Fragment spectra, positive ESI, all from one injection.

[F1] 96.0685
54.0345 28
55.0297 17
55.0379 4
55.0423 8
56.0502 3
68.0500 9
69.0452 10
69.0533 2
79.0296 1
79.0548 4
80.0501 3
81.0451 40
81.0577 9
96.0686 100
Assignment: Fragments with one fitting formula: 81.0451 C4H5N2+, 80.0501 C5H6N+, 69.0452 C3H5N2+, 68.0500 C4H6N+, 56.0502 C3H6N+, 55.0297 C2H3N2+, 54.0345 C3H4N+. Formula: undetermined. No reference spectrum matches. Retention 315 s.

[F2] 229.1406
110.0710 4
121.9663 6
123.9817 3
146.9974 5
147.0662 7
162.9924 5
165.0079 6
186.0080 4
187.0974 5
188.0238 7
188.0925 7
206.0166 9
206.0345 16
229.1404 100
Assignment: Best ion formula, uncertain: C10H22NaO4+. This ion alone may not settle the call. Retention 316 s.

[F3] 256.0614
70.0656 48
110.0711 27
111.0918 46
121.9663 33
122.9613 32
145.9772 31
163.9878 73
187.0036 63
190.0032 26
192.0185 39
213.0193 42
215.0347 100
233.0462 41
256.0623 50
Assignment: Likely iron adduct ion: FeC8H16N4O2+. Retention 316 s.

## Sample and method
Mass spectrometer: q-exactive plus
Run type: blank
Project: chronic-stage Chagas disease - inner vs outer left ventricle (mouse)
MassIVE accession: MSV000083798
